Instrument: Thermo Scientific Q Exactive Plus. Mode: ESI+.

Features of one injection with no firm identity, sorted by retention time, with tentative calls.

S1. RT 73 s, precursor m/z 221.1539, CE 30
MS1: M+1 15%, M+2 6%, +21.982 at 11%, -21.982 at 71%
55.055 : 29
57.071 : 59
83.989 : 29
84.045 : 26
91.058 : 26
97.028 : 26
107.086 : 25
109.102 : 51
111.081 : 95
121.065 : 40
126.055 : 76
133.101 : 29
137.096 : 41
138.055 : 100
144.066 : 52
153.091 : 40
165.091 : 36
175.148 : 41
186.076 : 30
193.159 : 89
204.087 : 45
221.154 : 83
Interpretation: Ion formula C14H21O2+; adduct and structure open. This scan alone may not settle the call.

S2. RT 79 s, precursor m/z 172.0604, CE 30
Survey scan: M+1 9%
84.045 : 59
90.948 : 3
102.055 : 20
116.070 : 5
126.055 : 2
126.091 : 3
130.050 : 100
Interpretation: [M+H-H2O]+ of C7H11NO5; best candidate, uncertain: N-acetyl-dl-glutamic acid, CC(=O)NC(CCC(=O)O)C(=O)O.
Structure candidates for C7H11NO5 [M+H-H2O]+, most likely first: N-acetyl-dl-glutamic acid, CC(=O)NC(CCC(=O)O)C(=O)O (0.64); other (0.36)

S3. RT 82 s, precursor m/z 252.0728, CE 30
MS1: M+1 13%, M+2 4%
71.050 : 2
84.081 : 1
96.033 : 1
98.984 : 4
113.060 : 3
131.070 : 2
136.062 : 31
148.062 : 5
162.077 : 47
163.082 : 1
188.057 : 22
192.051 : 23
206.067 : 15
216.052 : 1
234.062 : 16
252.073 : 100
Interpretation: Likely 2-(9H-purin-6-ylamino)butanedioic acid, O=C(O)CC(Nc1ncnc2[nH]cnc12)C(=O)O (C9H9N5O4, [M+H]+).
Structure candidates for C9H9N5O4 [M+H]+, most likely first: 2-(9H-purin-6-ylamino)butanedioic acid, O=C(O)CC(Nc1ncnc2[nH]cnc12)C(=O)O (0.70); other (0.30)

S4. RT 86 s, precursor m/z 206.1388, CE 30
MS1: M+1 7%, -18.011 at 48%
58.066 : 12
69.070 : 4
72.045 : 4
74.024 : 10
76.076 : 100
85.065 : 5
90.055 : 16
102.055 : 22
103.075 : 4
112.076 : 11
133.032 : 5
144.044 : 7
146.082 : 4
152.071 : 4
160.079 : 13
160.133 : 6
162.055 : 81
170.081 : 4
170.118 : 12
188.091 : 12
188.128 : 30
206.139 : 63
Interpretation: [M+H]+ of C9H19NO4; best candidate, uncertain: Dexpanthenol, CC(C)(CO)C(O)C(=O)NCCCO.
Structure candidates for C9H19NO4 [M+H]+, most likely first: Dexpanthenol, CC(C)(CO)C(O)C(=O)NCCCO (0.56); other (0.44)

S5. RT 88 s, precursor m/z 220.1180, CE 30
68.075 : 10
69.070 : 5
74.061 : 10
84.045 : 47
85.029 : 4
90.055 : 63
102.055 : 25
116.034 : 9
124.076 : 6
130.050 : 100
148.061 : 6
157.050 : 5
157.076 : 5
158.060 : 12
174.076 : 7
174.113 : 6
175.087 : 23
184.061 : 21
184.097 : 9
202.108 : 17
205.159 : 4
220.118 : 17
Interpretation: [M+H]+ of C9H17NO5; best candidate, uncertain: pantothenic acid, CC(C)(CO)C(O)C(=O)NCCC(=O)O. The spectrum may be mixed.
Structure candidates for C9H17NO5 [M+H]+, most likely first: pantothenic acid, CC(C)(CO)C(O)C(=O)NCCC(=O)O (0.66); 2-[(2,4-dihydroxy-3,3-dimethylbutanoyl)amino]propanoic acid, CC(NC(=O)C(O)C(C)(C)CO)C(=O)O (0.04); CC(C)C(O)C(=O)NC(C(=O)O)C(C)O (in silico) (0.03); other (0.27)

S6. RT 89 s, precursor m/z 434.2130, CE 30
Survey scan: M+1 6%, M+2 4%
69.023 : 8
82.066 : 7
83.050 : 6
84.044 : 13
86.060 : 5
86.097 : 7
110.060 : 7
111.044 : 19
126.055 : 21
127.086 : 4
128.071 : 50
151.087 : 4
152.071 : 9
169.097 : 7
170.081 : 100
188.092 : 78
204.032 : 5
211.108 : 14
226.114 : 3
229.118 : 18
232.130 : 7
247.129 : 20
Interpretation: Ion formula probably C18H32N3O9+.
Structure candidates for C18H31N3O9 [M+H]+, most likely first: CC(=O)NC1C(C)OC(OC2C(NC(C)=O)C(O)OC2C(C)O)C(NC(C)=O)C1O (0.14); CC(=O)NC1C(C)OC(OC2C(O)C(C)OC(O)C2NC(C)=O)C(NC(C)=O)C1O (0.05); other (0.81)

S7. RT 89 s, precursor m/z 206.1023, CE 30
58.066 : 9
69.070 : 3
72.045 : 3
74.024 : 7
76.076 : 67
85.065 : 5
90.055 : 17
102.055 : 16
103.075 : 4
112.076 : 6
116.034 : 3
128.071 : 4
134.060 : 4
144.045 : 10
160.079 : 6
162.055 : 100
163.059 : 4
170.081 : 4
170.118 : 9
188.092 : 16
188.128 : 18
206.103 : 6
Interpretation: Ion formula probably C8H16NO5+. The spectrum may be mixed.

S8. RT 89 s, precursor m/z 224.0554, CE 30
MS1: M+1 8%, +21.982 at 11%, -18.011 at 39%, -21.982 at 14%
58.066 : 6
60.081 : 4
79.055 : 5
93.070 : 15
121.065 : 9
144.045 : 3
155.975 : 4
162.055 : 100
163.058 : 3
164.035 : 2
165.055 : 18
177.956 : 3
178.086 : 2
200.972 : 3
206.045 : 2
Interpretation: Ion C10H10NO5+, likely [M+H]+ of C10H9NO5; structure open. This scan alone may not settle the call.
Structure candidates for C10H9NO5 [M+H]+, most likely first: 2,3-dihydro-3,5-dihydroxy-2-oxo-3-indoleacetic acid, O=C(O)CC1(O)C(=O)Nc2ccc(O)cc21 (0.36); CC1(OC(=O)O)CC2=CC(=O)C(=O)C=C2N1 (0.04); 4,6-dihydroxy-2-oxo-1,3-dihydroquinoline-4-carboxylic acid, O=C1CC(O)(C(=O)O)c2cc(O)ccc2N1 (0.03); other (0.57)

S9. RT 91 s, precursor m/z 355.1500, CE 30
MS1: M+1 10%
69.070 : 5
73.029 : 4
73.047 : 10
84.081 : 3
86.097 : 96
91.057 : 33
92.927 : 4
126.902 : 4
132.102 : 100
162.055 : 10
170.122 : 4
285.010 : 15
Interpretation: Ion formula probably C16H23N2O7+.

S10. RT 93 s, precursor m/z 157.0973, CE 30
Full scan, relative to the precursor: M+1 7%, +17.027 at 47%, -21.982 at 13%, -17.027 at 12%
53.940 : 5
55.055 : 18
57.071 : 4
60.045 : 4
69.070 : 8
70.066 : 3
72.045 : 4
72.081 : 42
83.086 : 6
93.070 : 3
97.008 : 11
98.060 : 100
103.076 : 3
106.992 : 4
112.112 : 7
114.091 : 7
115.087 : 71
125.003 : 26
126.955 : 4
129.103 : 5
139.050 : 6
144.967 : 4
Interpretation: Ion C7H13N2O2+, likely [M+H]+ of C7H12N2O2; structure open.

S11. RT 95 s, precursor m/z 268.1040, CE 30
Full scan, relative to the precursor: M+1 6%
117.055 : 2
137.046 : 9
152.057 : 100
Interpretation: [M+H]+ of C10H13N5O4; best candidate, uncertain: 2'-Deoxyguanosine, N=c1nc(O)c2ncn(C3CC(O)C(CO)O3)c2[nH]1.
Structure candidates for C10H13N5O4 [M+H]+, most likely first: 2'-Deoxyguanosine, N=c1nc(O)c2ncn(C3CC(O)C(CO)O3)c2[nH]1 (0.57); other (0.43)

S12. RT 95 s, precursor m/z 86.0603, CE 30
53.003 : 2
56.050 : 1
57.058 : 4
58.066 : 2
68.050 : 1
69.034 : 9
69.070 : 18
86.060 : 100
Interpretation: Ion C4H8NO+, likely [M+H]+ of C4H7NO; structure open. The spectrum may be mixed.

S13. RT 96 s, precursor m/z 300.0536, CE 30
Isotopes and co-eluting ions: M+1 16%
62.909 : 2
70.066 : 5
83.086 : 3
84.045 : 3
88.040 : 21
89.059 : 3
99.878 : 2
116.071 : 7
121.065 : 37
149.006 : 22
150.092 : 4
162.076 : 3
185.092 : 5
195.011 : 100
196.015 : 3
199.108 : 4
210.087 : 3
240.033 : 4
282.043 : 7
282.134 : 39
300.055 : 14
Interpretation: By mass alone: 121.065 C8H9O+, 116.071 C5H10NO2+, 88.040 C3H6NO2+.

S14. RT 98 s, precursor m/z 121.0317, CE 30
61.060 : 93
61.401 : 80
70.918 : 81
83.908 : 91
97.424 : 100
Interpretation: Ion formula probably C4H9O2S+. Some main peaks are unassigned, so the spectrum may be mixed. The spectrum may be mixed.

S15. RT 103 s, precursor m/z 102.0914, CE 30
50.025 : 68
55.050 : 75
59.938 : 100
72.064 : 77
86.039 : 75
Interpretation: Ion formula probably C5H12NO+. Some main peaks are unassigned, so the spectrum may be mixed. The spectrum may be mixed.
